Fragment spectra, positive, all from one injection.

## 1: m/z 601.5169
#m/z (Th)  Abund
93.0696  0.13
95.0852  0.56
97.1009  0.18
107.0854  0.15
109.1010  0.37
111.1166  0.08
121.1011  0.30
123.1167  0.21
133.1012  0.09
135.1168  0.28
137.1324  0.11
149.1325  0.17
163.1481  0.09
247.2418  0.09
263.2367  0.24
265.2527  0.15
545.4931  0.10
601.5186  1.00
Likely formula C39H70O5 ([M+H-H2O]+, ion C39H69O4+). It comes off at 27.7 min.
Peak assignments: m/z 93.0696 C7H9+; m/z 95.0852 C7H11+; m/z 97.1009 C7H13+; m/z 107.0854 C8H11+; m/z 109.1010 C8H13+; m/z 111.1166 C8H15+; m/z 121.1011 C9H13+; m/z 123.1167 C9H15+; m/z 133.1012 C10H13+; m/z 135.1168 C10H15+; m/z 137.1324 C10H17+; m/z 149.1325 C11H17+; m/z 163.1481 C12H19+; m/z 247.2418 C18H31+; m/z 263.2367 C18H31O+; m/z 265.2527 C18H33O+; m/z 545.4931 C36H65O3+ (C3H4O lost); m/z 601.5186 C39H69O4+ (precursor)

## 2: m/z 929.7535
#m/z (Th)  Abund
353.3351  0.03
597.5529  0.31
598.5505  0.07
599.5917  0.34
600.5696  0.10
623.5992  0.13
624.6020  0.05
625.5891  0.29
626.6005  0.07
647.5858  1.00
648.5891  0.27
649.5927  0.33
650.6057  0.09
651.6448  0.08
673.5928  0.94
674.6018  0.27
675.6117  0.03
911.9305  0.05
The ion is C59H102NaO6+. A better scan would help confirm this. It comes off at 27.5 min.

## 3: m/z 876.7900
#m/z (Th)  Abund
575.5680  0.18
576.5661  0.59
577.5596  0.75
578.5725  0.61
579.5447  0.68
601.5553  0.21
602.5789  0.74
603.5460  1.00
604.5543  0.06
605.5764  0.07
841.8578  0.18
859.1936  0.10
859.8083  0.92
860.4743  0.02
Tentative composition C55H104NO6+. What was isolated is the M+2 isotope of that ion. It comes off at 27.8 min.

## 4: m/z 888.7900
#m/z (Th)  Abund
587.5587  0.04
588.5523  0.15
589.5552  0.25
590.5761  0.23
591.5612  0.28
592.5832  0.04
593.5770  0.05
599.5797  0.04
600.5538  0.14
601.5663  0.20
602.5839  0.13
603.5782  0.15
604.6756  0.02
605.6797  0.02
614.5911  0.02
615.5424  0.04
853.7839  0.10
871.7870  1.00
The ion is C56H104NO6+. What was isolated is the M+2 isotope of that ion. It comes off at 27.6 min.

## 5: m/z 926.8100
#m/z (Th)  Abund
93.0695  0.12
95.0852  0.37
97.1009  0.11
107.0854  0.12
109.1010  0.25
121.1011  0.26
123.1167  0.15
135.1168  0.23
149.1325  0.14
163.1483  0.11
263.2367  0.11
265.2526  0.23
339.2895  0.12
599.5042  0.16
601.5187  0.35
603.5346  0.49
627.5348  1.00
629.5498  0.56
Tentative composition C59H108NO6+. It comes off at 27.8 min.
Peak assignments: m/z 93.0695 C7H9+; m/z 95.0852 C7H11+; m/z 97.1009 C7H13+; m/z 107.0854 C8H11+; m/z 109.1010 C8H13+; m/z 121.1011 C9H13+; m/z 123.1167 C9H15+; m/z 135.1168 C10H15+; m/z 149.1325 C11H17+; m/z 163.1483 C12H19+; m/z 263.2367 C18H31O+; m/z 265.2526 C18H33O+; m/z 339.2895 C21H39O3+; m/z 599.5042 C39H67O4+; m/z 601.5187 C39H69O4+; m/z 603.5346 C39H71O4+; m/z 627.5348 C41H71O4+; m/z 629.5498 C41H73O4+

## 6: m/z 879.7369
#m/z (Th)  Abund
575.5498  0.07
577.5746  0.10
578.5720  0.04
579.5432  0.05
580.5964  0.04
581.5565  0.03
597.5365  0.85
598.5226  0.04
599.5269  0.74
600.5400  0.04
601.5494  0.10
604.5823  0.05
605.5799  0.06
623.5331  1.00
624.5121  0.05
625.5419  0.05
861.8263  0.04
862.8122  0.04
The ion is C55H100NaO6+. A better scan would help confirm this. It comes off at 27.7 min.

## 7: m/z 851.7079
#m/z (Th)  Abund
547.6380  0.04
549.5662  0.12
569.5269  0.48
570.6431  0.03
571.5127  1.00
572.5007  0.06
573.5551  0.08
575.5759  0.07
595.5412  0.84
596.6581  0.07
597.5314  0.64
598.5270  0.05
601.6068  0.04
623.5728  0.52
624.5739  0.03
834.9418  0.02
Tentative composition C53H96NaO6+. A better scan would help confirm this. It comes off at 27.2 min.
Peak assignments: m/z 575.5759 C39H75O2+; m/z 595.5412 C39H72NaO2+; m/z 623.5728 C41H76NaO2+

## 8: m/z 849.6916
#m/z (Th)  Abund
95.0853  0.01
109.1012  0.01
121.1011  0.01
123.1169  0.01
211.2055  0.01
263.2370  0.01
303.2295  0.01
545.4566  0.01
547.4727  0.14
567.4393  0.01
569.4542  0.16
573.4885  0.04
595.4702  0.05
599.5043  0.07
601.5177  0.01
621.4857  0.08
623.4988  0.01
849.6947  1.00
Tentative composition C53H94NaO6+. It comes off at 26.7 min.
Peak assignments: m/z 95.0853 C7H11+; m/z 109.1012 C8H13+; m/z 123.1169 C9H15+; m/z 263.2370 C18H31O+; m/z 303.2295 C18H32NaO2+; m/z 545.4566 C35H61O4+; m/z 547.4727 C35H63O4+; m/z 573.4885 C37H65O4+; m/z 599.5043 C39H67O4+; m/z 621.4857 C39H66NaO4+; m/z 849.6947 C53H94NaO6+ (precursor)

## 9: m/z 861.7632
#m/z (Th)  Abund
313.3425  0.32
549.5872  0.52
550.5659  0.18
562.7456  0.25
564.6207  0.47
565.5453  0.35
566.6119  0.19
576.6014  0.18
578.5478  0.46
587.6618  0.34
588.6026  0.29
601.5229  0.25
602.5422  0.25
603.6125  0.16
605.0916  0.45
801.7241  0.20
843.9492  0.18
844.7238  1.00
Tentative composition C53H101N2O6+. This ion alone may not settle the call. It comes off at 27.2 min.

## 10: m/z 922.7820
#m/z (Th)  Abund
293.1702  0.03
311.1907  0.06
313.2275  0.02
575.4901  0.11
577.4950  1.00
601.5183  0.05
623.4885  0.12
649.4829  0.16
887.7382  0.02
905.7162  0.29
Tentative composition C59H104NO6+. A better scan would help confirm this. It comes off at 27.4 min.

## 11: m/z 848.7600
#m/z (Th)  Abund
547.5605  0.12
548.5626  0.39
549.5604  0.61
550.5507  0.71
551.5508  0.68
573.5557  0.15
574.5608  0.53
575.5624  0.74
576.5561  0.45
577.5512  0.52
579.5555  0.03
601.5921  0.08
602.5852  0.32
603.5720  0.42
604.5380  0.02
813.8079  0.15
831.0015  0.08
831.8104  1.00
The ion is C53H100NO6+. What was isolated is the M+2 isotope of that ion. It comes off at 27.2 min.

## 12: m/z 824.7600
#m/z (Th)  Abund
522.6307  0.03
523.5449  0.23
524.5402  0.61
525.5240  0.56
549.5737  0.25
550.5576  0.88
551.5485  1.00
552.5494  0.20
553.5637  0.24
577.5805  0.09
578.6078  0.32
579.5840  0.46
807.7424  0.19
Tentative composition C51H100NO6+. What was isolated is the M+2 isotope of that ion. It comes off at 27.6 min.

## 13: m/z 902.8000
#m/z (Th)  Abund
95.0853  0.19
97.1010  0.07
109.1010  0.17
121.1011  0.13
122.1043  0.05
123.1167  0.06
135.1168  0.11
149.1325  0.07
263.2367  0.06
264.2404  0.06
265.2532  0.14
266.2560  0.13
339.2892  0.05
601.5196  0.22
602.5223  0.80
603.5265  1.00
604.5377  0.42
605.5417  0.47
Low-mass fragments fit 149.1325 C11H17+, 135.1168 C10H15+, 123.1167 C9H15+, 121.1011 C9H13+, 109.1010 C8H13+, 97.1010 C7H13+, 95.0853 C7H11+. It comes off at 27.7 min.

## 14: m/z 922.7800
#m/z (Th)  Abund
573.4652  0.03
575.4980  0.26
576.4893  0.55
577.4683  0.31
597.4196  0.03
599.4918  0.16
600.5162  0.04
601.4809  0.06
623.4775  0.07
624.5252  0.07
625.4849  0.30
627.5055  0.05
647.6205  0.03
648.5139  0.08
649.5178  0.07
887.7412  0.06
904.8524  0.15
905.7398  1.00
Tentative composition C59H104NO6+. A better scan would help confirm this. It comes off at 27.0 min.

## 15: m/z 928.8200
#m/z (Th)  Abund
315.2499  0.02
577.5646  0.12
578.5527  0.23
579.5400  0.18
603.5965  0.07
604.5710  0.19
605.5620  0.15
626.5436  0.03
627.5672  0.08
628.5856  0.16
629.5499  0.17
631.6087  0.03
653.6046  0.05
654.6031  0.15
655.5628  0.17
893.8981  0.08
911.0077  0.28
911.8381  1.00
The ion is C59H108NO6+. What was isolated is the M+2 isotope of that ion. It comes off at 27.9 min.

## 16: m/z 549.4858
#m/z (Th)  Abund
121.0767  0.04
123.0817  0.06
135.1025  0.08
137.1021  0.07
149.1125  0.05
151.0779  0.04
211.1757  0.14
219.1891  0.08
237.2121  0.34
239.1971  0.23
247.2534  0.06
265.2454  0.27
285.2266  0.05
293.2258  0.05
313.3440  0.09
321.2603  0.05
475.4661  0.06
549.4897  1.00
The ion is C35H65O4+. A better scan would help confirm this. It comes off at 27.7 min.

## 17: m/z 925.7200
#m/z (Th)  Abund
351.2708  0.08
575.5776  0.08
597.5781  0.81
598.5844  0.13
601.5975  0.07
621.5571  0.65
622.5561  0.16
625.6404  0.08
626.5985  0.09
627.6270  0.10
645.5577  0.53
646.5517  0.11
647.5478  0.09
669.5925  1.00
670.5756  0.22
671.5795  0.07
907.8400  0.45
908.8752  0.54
Likely formula C59H98O6 ([M+Na]+, ion C59H98NaO6+). Likely class: Glycerolipids. A better scan would help confirm this. It comes off at 27.0 min.
Peak assignments: m/z 575.5776 C39H75O2+; m/z 621.5571 C41H74NaO2+; m/z 627.6270 C40H83O4+; m/z 669.5925 C46H78NaO+

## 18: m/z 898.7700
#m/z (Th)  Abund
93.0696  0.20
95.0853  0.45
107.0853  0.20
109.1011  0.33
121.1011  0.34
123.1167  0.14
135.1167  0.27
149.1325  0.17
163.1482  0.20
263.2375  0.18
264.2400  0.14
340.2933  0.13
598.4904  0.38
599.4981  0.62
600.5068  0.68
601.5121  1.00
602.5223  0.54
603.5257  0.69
Low-mass fragments fit 163.1482 C12H19+, 149.1325 C11H17+, 135.1167 C10H15+, 123.1167 C9H15+, 121.1011 C9H13+, 109.1011 C8H13+, 107.0853 C8H11+, 95.0853 C7H11+, 93.0696 C7H9+. It comes off at 27.0 min.

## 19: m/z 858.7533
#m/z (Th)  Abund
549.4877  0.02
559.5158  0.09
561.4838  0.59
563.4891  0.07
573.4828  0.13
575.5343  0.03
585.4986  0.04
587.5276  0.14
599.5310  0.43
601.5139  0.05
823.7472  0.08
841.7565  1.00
The ion is C54H100NO6+. It comes off at 27.0 min.

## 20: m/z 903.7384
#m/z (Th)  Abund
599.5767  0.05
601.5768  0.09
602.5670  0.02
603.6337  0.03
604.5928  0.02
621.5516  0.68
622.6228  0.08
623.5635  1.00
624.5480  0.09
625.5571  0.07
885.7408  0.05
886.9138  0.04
The ion is C57H100NaO6+. A better scan would help confirm this. It comes off at 27.3 min.

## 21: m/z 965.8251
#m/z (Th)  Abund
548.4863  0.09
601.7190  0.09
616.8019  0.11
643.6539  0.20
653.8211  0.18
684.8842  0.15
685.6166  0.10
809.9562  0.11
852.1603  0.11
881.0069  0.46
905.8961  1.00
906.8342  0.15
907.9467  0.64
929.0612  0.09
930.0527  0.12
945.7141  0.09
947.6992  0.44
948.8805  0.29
Tentative composition C61H109N2O6+. This ion alone may not settle the call. Much of the strong signal is not assigned to this ion. It comes off at 27.5 min.

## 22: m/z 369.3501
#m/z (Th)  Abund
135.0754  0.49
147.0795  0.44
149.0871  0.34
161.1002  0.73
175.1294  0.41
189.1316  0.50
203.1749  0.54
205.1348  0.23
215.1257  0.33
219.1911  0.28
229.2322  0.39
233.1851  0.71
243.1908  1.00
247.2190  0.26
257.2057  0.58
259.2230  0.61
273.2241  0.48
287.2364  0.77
The ion is C27H45+. A better scan would help confirm this. Much of the strong signal is not assigned to this ion. It comes off at 27.8 min.

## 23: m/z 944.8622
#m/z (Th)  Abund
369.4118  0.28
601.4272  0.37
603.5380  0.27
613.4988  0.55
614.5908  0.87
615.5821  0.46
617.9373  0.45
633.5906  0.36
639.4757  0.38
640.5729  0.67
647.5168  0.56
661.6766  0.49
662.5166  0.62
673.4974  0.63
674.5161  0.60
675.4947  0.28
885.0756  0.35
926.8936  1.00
Tentative composition C60H114NO6+. It comes off at 27.8 min.

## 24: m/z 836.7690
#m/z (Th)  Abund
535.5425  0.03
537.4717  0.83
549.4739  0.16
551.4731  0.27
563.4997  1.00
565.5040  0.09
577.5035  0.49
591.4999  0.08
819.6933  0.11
The ion is C52H102NO6+. A better scan would help confirm this. It comes off at 27.9 min.

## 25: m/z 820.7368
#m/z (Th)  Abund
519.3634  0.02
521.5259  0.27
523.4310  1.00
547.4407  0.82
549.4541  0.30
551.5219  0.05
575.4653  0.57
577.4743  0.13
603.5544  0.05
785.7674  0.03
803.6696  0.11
Tentative composition C51H98NO6+. It comes off at 27.3 min.

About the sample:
Instrument: LTQ Velos ETD
Study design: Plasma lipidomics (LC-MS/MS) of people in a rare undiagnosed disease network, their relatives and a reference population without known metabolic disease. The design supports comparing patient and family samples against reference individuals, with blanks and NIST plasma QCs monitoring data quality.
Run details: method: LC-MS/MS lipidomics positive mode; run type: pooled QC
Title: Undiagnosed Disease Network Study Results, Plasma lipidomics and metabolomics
